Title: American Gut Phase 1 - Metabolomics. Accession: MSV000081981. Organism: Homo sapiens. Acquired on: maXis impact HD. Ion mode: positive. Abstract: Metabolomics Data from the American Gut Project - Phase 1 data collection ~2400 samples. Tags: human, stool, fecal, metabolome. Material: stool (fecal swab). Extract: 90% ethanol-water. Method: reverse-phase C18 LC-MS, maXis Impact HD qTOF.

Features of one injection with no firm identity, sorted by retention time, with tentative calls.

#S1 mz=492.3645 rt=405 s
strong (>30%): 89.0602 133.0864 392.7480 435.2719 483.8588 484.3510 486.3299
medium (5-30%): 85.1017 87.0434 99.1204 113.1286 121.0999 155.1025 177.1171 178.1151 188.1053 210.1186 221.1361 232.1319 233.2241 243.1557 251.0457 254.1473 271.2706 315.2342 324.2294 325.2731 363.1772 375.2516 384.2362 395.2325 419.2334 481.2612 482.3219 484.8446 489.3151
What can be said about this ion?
Small ions: 89.0602 C4H9O2+, 87.0434 C4H7O2+, 85.1017 C6H13+.

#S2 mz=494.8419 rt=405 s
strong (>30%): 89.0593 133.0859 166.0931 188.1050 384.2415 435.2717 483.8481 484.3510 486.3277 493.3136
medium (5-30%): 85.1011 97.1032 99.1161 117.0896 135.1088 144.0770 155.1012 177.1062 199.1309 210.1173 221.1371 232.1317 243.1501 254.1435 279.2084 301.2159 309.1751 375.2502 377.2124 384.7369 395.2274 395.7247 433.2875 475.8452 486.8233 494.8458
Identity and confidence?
Small ions: 99.1161 C7H15+, 89.0593 C4H9O2+, 85.1011 C6H13+.

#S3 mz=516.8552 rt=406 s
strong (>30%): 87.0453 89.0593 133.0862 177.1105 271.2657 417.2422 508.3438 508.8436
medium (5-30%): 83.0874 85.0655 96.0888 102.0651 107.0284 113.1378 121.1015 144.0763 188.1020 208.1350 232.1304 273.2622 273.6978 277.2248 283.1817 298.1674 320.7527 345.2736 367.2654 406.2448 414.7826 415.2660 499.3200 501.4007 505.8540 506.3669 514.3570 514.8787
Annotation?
Small ions: 144.0763 C5H10N3O2+, 121.1015 C9H13+, 102.0651 C3H8N3O+, 89.0593 C4H9O2+, 85.0655 C5H9O+.

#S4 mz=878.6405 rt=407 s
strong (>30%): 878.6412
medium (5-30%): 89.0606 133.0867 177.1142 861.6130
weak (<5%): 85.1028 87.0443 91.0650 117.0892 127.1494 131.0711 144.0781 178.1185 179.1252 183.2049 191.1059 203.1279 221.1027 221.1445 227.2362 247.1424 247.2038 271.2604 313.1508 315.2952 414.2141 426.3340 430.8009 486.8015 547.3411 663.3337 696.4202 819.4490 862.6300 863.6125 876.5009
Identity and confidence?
Best ion formula, uncertain: C43H92NO16+.

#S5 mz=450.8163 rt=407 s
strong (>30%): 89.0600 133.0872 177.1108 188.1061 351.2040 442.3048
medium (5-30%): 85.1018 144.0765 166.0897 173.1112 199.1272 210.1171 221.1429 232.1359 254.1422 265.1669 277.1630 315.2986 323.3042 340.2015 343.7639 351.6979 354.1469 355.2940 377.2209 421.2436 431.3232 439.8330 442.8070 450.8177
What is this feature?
Small ions: 89.0600 C4H9O2+, 85.1018 C6H13+.

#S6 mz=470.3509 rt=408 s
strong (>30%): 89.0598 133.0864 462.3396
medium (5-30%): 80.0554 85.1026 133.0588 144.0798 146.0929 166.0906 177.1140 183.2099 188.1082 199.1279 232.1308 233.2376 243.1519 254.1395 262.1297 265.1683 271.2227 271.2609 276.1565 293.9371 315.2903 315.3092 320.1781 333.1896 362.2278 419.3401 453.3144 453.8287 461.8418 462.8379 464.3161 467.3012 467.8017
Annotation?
Small ions: 144.0798 C10H10N+, 89.0598 C4H9O2+.

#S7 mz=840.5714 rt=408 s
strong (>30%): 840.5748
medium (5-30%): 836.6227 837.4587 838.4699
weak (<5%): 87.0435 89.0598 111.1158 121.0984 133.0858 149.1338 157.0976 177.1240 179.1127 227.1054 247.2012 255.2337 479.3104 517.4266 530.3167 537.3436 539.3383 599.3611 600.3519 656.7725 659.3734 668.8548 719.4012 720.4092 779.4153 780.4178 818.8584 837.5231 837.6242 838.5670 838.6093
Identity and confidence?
Small ions: 111.1158 C8H15+, 89.0598 C4H9O2+, 87.0435 C4H7O2+.

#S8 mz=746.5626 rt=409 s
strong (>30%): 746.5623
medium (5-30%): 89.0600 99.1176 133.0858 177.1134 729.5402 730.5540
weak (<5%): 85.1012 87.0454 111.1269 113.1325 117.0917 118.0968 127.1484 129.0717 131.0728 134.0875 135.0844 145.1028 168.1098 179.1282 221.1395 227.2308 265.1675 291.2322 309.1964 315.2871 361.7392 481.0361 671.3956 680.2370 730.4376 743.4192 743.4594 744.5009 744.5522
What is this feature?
Best ion formula, uncertain: C37H80NO13+.
Fragment ions: 85.1012 C6H13+; 89.0600 C4H9O2+; 99.1176 C7H15+; 113.1325 C8H17+; 117.0917 C6H13O2+; 127.1484 C9H19+; 179.1282 C8H19O4+; 291.2322 C19H31O2+; 315.2871 C19H39O3+; 746.5623 C37H80NO13+ (precursor)
